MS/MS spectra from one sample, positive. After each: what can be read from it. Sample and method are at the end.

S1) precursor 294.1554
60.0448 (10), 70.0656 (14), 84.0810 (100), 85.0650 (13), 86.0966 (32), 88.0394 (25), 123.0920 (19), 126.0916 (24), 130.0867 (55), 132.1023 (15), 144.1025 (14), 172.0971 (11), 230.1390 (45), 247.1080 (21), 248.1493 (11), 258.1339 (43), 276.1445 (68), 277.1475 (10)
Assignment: Ion C12H24NO7+, likely [M+H]+ of C12H23NO7; structure open. Eluted at 23 s.
Ranked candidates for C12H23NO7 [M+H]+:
CC(C)CC(NC(C=O)C(O)C(O)C(O)CO)C(=O)O: 0.21
other: 0.79
Peak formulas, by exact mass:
60.0448 = C2H6NO+
70.0656 = C4H8N+
84.0810 = C5H10N+
85.0650 = C5H9O+
86.0966 = C5H12N+
88.0394 = C3H6NO2+
126.0916 = C7H12NO+
130.0867 = C6H12NO2+
132.1023 = C6H14NO2+
144.1025 = C7H14NO2+
172.0971 = C8H14NO3+
230.1390 = C11H20NO4+
248.1493 = C11H22NO5+
258.1339 = C12H20NO5+
276.1445 = C12H22NO6+

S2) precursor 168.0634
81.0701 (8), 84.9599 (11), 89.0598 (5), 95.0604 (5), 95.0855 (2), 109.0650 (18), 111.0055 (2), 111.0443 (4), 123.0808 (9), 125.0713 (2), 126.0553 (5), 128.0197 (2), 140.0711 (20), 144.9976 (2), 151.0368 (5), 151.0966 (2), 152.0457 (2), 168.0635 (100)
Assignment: Ion formula C6H11NNaO3+; adduct and structure open. This ion alone may not settle the call. Eluted at 23 s.

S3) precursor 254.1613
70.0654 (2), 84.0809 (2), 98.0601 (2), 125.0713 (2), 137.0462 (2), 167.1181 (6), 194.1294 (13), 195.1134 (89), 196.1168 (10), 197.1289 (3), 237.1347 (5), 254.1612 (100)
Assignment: [M+H]+ of C11H19N5O2; a weak lead is Verpacamide A, NC(N)=NCCCC1NC(=O)C2CCCN2C1=O or something close to it. Likely class: Carboxylic acids and derivatives. Eluted at 24 s.
Ranked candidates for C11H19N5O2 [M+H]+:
Verpacamide A, NC(N)=NCCCC1NC(=O)C2CCCN2C1=O: 0.60
other: 0.40
Peak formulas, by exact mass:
167.1181 = C9H15N2O+
194.1294 = C10H16N3O+
195.1134 = C10H15N2O2+
237.1347 = C11H17N4O2+
254.1612 = C11H20N5O2+ precursor

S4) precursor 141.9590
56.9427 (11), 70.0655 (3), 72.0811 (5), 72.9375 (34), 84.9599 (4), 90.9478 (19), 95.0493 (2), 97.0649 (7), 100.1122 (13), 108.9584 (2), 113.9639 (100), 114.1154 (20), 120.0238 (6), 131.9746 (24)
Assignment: Likely inorganic or metal-containing ion. Eluted at 24 s.

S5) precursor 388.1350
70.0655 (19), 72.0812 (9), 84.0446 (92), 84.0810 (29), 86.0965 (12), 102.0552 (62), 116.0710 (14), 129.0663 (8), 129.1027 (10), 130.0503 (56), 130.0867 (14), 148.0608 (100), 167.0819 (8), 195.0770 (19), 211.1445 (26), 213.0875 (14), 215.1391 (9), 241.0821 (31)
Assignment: Ion formula probably C15H22N3O9+. Eluted at 25 s.
Ranked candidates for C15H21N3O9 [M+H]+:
O=C(O)CCC(NC(=O)C(CCC(=O)O)NC(=O)C1CCC(=O)N1)C(=O)O (in silico): 0.11
other: 0.89
Peak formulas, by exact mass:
70.0655 = C4H8N+
72.0812 = C4H10N+
84.0446 = C4H6NO+
84.0810 = C5H10N+
86.0965 = C5H12N+
102.0552 = C4H8NO2+
116.0710 = C5H10NO2+
129.0663 = C5H9N2O2+
129.1027 = C6H13N2O+
130.0503 = C5H8NO3+
130.0867 = C6H12NO2+
148.0608 = C5H10NO4+
167.0819 = C8H11N2O2+
195.0770 = C9H11N2O3+
211.1445 = C11H19N2O2+
213.0875 = C9H13N2O4+
215.1391 = C10H19N2O3+
241.0821 = C10H13N2O5+

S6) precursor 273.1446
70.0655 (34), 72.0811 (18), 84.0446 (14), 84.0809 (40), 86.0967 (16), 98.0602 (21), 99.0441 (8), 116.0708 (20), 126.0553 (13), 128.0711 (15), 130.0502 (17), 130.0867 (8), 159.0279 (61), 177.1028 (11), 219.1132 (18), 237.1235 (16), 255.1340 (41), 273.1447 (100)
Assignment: Ion C12H21N2O5+, likely [M+H]+ of C12H20N2O5; structure open. Likely class: Diazines. Eluted at 25 s.
Ranked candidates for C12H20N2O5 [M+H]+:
4-[5-(3,4-dihydroxybutyl)pyrazin-2-yl]butane-1,2,3-triol, OCC(O)CCc1cnc(CC(O)C(O)CO)cn1: 0.06
1-[6-(4-hydroxybutyl)pyrazin-2-yl]butane-1,2,3,4-tetrol, OCCCCc1cncc(C(O)C(O)C(O)CO)n1: 0.05
other: 0.89
Peak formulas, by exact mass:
70.0655 = C4H8N+
72.0811 = C4H10N+
84.0446 = C4H6NO+
84.0809 = C5H10N+
86.0967 = C5H12N+
98.0602 = C5H8NO+
99.0441 = C5H7O2+
116.0708 = C5H10NO2+
126.0553 = C6H8NO2+
128.0711 = C6H10NO2+
130.0502 = C5H8NO3+
130.0867 = C6H12NO2+
177.1028 = C10H13N2O+
219.1132 = C12H15N2O2+
237.1235 = C12H17N2O3+
255.1340 = C12H19N2O4+
273.1447 = C12H21N2O5+ precursor

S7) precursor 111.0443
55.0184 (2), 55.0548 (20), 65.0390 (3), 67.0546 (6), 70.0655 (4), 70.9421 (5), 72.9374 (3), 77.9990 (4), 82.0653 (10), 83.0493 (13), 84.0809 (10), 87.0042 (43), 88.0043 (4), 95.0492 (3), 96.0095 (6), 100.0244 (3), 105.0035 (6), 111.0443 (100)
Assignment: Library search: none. Formula: undetermined. Precursor loses CO to 83.0493, CO2 to 67.0546. Low-mass fragments fit 95.0492 C6H7O+, 83.0493 C5H7O+, 67.0546 C5H7+, 65.0390 C5H5+, 55.0548 C4H7+, 55.0184 C3H3O+. Eluted at 26 s.

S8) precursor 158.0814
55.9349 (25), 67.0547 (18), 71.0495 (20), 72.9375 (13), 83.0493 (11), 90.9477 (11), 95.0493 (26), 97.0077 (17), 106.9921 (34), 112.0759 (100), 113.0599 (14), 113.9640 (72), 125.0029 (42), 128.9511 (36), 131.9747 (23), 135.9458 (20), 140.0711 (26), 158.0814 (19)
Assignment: Ion C7H12NO3+, likely [M+H]+ of C7H11NO3; structure open. Much of the strong signal is not assigned to this ion. Eluted at 27 s.

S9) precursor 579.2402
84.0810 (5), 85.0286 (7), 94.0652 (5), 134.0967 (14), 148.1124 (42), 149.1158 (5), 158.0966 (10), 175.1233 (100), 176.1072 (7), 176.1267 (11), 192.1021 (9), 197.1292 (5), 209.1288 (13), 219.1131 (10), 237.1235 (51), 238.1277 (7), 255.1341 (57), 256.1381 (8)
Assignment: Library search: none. Formula: undetermined. Precursor loses C12H20O10 to 255.1341. Low-mass fragments fit 158.0966 C11H12N+, 148.1124 C10H14N+, 134.0967 C9H12N+, 94.0652 C6H8N+, 85.0286 C4H5O2+, 84.0810 C5H10N+. Eluted at 28 s.

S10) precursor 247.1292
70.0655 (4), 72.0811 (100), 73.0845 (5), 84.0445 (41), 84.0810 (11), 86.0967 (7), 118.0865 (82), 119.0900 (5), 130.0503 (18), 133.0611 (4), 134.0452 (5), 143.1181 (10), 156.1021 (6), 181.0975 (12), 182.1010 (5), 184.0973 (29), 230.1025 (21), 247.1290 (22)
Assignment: Tentatively gamma-glutamylvaline, CC(C)C(NC(=O)CCC(N)C(=O)O)C(=O)O (C10H18N2O5, [M+H]+). Likely class: Carboxylic acids and derivatives. Eluted at 28 s.
Ranked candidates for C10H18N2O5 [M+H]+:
gamma-glutamylvaline, CC(C)C(NC(=O)CCC(N)C(=O)O)C(=O)O: 0.68
2-amino-5-[[(1S)-1-carboxybutyl]amino]-5-oxopentanoic acid, CCCC(NC(=O)CCC(N)C(=O)O)C(=O)O: 0.04
other: 0.28
Peak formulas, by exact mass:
70.0655 = C4H8N+
72.0811 = C4H10N+
84.0445 = C4H6NO+
84.0810 = C5H10N+
86.0967 = C5H12N+
118.0865 = C5H12NO2+
130.0503 = C5H8NO3+
133.0611 = C4H9N2O3+
134.0452 = C4H8NO4+
143.1181 = C7H15N2O+
156.1021 = C8H14NO2+
181.0975 = C9H13N2O2+
184.0973 = C9H14NO3+
230.1025 = C10H16NO5+
247.1290 = C10H19N2O5+ precursor

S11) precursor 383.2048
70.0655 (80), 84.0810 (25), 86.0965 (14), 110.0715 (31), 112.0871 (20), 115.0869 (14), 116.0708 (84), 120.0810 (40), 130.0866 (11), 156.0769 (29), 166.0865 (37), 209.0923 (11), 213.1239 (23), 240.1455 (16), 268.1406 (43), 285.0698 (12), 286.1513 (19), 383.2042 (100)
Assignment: Ion C16H27N6O5+, likely [M+H]+ of C16H26N6O5; structure open. Eluted at 29 s.
Ranked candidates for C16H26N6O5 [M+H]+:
N=C(N)NCCCC(NC(=O)C1CCC(=O)N1)C(=O)N1CCCC1C(=O)O (in silico): 0.15
other: 0.85
Peak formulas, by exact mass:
70.0655 = C4H8N+
84.0810 = C5H10N+
86.0965 = C5H12N+
110.0715 = C5H8N3+
112.0871 = C5H10N3+
115.0869 = C5H11N2O+
116.0708 = C5H10NO2+
120.0810 = C8H10N+
130.0866 = C6H12NO2+
156.0769 = C6H10N3O2+
166.0865 = C9H12NO2+
209.0923 = C10H13N2O3+
213.1239 = C10H17N2O3+
240.1455 = C10H18N5O2+
268.1406 = C11H18N5O3+
286.1513 = C11H20N5O4+
383.2042 = C16H27N6O5+ precursor

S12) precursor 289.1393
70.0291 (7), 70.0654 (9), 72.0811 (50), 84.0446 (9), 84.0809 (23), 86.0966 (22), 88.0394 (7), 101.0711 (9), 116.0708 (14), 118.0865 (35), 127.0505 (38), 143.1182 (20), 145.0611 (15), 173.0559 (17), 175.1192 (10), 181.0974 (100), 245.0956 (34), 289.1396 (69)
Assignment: Ion C12H21N2O6+, likely [M+H]+ of C12H20N2O6; structure open. Likely class: Carboxylic acids and derivatives. This scan alone may not settle the call. Eluted at 30 s.
Peak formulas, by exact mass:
70.0291 = C3H4NO+
70.0654 = C4H8N+
72.0811 = C4H10N+
84.0446 = C4H6NO+
84.0809 = C5H10N+
86.0966 = C5H12N+
88.0394 = C3H6NO2+
101.0711 = C4H9N2O+
116.0708 = C5H10NO2+
118.0865 = C5H12NO2+
127.0505 = C5H7N2O2+
143.1182 = C7H15N2O+
145.0611 = C5H9N2O3+
173.0559 = C6H9N2O4+
181.0974 = C9H13N2O2+
289.1396 = C12H21N2O6+ precursor

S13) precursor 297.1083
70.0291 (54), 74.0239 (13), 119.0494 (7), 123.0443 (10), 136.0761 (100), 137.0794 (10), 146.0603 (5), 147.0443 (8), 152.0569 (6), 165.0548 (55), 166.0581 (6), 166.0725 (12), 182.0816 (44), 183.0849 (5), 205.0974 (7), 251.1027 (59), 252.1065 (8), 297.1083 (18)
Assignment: Tentatively NC(CC(=O)NC(Cc1ccc(O)cc1)C(=O)O)C(=O)O (C13H16N2O6, [M+H]+). Eluted at 30 s.
Ranked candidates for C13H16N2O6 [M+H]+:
NC(CC(=O)NC(Cc1ccc(O)cc1)C(=O)O)C(=O)O: 0.62
Aspartyltyrosine, NC(CC(=O)O)C(=O)NC(Cc1ccc(O)cc1)C(=O)O: 0.09
other: 0.29
Peak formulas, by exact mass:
70.0291 = C3H4NO+
74.0239 = C2H4NO2+
119.0494 = C8H7O+
123.0443 = C7H7O2+
136.0761 = C8H10NO+
146.0603 = C9H8NO+
147.0443 = C9H7O2+
165.0548 = C9H9O3+
182.0816 = C9H12NO3+
205.0974 = C11H13N2O2+
251.1027 = C12H15N2O4+
297.1083 = C13H17N2O6+ precursor

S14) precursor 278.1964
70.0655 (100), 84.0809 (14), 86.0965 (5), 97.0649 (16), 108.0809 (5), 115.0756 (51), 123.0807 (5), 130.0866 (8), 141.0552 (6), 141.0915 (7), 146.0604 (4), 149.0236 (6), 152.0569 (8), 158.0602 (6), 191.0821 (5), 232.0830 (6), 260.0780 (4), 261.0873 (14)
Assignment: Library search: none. Formula candidates: C13H28NO5+ 0.52. If C13H28NO5+: assigned ions: 141.0915 C8H13O2+, 141.0552 C7H9O3+, 115.0756 C6H11O2+, 97.0649 C6H9O+. Eluted at 30 s.

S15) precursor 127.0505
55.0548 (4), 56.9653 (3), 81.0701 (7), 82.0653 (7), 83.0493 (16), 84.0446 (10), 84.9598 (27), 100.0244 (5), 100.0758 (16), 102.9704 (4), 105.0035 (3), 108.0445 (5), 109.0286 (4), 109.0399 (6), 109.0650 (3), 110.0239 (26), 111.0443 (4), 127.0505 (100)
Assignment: Ion formula C5H7N2O2+; adduct and structure open. Eluted at 30 s.

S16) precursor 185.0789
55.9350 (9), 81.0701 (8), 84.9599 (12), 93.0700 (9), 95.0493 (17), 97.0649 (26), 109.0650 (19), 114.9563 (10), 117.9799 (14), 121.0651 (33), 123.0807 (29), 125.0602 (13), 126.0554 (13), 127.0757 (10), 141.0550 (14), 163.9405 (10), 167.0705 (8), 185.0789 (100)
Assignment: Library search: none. Formula: undetermined. Low-mass fragments fit 141.0550 C7H9O3+, 126.0554 C6H8NO2+. Eluted at 31 s.

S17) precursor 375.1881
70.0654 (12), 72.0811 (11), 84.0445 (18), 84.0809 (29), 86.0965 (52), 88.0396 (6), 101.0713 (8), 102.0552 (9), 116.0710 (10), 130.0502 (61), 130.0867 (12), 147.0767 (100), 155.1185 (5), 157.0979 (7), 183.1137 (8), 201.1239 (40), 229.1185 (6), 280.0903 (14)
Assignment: [M+H]+ of C15H26N4O7; a weak lead is Leu-Asp-Gln, CC(C)CC(N)C(=O)NC(CC(=O)O)C(=O)NC(CCC(N)=O)C(=O)O or something close to it. Eluted at 31 s.
Peak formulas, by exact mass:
70.0654 = C4H8N+
72.0811 = C4H10N+
84.0445 = C4H6NO+
84.0809 = C5H10N+
86.0965 = C5H12N+
88.0396 = C3H6NO2+
101.0713 = C4H9N2O+
102.0552 = C4H8NO2+
116.0710 = C5H10NO2+
130.0502 = C5H8NO3+
130.0867 = C6H12NO2+
147.0767 = C5H11N2O3+
155.1185 = C8H15N2O+
157.0979 = C7H13N2O2+
183.1137 = C9H15N2O2+
201.1239 = C9H17N2O3+
229.1185 = C10H17N2O4+

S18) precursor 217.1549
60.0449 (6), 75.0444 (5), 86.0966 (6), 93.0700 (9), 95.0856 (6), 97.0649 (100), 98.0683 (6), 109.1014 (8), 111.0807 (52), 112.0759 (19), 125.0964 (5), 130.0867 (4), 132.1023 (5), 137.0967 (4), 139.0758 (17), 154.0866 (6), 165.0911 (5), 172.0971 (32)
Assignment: Ion C10H21N2O3+, likely [M+NH4]+ of C10H17NO3; structure open. Eluted at 31 s.
Peak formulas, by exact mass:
60.0449 = C2H6NO+
75.0444 = C3H7O2+
86.0966 = C5H12N+
93.0700 = C7H9+
95.0856 = C7H11+
97.0649 = C6H9O+
109.1014 = C8H13+
111.0807 = C7H11O+
112.0759 = C6H10NO+
125.0964 = C8H13O+
130.0867 = C6H12NO2+
132.1023 = C6H14NO2+
139.0758 = C8H11O2+
154.0866 = C8H12NO2+
172.0971 = C8H14NO3+

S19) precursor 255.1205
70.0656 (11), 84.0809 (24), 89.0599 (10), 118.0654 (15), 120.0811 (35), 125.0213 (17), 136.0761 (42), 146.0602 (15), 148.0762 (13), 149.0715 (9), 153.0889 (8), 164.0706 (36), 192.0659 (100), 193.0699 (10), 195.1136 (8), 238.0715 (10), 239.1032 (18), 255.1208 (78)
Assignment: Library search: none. Formula: undetermined. Low-mass fragments fit 136.0761 C8H10NO+, 120.0811 C8H10N+, 118.0654 C8H8N+, 89.0599 C4H9O2+, 84.0809 C5H10N+, 70.0656 C4H8N+. Commonly read as 136.0761 (tyrosine immonium), 120.0811 (phenylalanine immonium), 84.0809 (lysine or pipecolate immonium), though other structures fit. Eluted at 31 s.

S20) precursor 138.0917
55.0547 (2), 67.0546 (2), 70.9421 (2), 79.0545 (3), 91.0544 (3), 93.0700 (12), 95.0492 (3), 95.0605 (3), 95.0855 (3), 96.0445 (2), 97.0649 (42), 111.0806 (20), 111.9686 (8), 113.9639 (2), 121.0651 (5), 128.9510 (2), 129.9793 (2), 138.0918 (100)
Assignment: Ion formula C8H12NO+; adduct and structure open. This scan alone may not settle the call. Eluted at 32 s.
Peak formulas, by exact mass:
55.0547 = C4H7+
67.0546 = C5H7+
79.0545 = C6H7+
91.0544 = C7H7+
93.0700 = C7H9+
95.0492 = C6H7O+
95.0855 = C7H11+
96.0445 = C5H6NO+
97.0649 = C6H9O+
111.0806 = C7H11O+
121.0651 = C8H9O+
138.0918 = C8H12NO+ precursor

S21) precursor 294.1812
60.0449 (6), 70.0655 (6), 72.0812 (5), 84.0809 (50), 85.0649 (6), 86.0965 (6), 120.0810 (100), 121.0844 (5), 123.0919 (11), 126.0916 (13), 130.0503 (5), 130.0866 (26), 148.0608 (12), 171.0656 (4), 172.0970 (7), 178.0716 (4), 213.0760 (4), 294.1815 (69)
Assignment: Ion formula probably C15H24N3O3+. Likely class: Carboxylic acids and derivatives. Eluted at 32 s.
Ranked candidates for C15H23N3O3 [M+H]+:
phenylalanyllysine, NCCCCC(NC(=O)C(N)Cc1ccccc1)C(=O)O: 0.41
other: 0.59
Peak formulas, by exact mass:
60.0449 = C2H6NO+
70.0655 = C4H8N+
72.0812 = C4H10N+
84.0809 = C5H10N+
85.0649 = C5H9O+
86.0965 = C5H12N+
120.0810 = C8H10N+
126.0916 = C7H12NO+
130.0503 = C5H8NO3+
130.0866 = C6H12NO2+
172.0970 = C8H14NO3+
294.1815 = C15H24N3O3+ precursor

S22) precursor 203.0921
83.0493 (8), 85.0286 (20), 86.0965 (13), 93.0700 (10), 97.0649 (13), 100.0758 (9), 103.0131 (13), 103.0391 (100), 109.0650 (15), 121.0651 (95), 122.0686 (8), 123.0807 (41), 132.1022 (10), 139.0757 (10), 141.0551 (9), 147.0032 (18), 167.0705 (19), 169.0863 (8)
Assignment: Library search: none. Formula: undetermined. Precursor loses 2 H2O to 167.0705. Low-mass fragments fit 141.0551 C7H9O3+, 109.0650 C7H9O+, 103.0391 C4H7O3+, 100.0758 C5H10NO+, 97.0649 C6H9O+, 93.0700 C7H9+, 85.0286 C4H5O2+, 83.0493 C5H7O+. Eluted at 33 s.

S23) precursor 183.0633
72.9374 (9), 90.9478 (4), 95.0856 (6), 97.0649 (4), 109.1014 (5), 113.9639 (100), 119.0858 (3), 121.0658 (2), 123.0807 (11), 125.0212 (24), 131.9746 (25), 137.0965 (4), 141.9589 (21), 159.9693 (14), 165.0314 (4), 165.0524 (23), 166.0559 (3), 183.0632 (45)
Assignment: Ion formula C7H12NaO4+; adduct and structure open. This ion alone may not settle the call. Much of the strong signal is not assigned to this ion. Eluted at 33 s.

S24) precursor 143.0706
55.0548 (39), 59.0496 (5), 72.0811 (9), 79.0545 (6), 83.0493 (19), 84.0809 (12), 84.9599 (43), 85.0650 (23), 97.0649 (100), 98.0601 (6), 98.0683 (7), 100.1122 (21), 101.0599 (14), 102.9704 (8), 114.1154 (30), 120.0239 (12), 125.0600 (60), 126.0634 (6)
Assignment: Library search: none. Formula: undetermined. Precursor loses H2O to 125.0600, C2H2O to 101.0599, CH2O2 to 97.0649, C2H4O2 to 83.0493. Low-mass fragments fit 125.0600 C7H9O2+, 101.0599 C5H9O2+, 98.0601 C5H8NO+, 97.0649 C6H9O+, 85.0650 C5H9O+, 83.0493 C5H7O+, 79.0545 C6H7+, 59.0496 C3H7O+, 55.0548 C4H7+. Eluted at 34 s.

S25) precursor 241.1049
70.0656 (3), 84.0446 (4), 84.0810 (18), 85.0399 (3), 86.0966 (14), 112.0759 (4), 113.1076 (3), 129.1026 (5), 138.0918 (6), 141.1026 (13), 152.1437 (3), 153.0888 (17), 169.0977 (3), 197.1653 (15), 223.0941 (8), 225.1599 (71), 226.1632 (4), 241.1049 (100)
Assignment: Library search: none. Formula: undetermined. Precursor loses H2O to 223.0941. Low-mass fragments fit 138.0918 C8H12NO+, 129.1026 C6H13N2O+, 112.0759 C6H10NO+, 86.0966 C5H12N+, 84.0810 C5H10N+, 84.0446 C4H6NO+. Commonly read as 86.0966 (leucine or isoleucine immonium), 84.0810 (lysine or pipecolate immonium), though other structures fit. Eluted at 34 s.

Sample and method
Organism: Mus musculus
Mass spectrometer: Q Exactive
Preparation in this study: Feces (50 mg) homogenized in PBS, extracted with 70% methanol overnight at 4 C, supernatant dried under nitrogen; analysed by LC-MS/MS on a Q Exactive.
Treatment: mono-colonized with Prevotella copri
Material: feces
Dataset: Mono-Colonized GF Reporter Mice
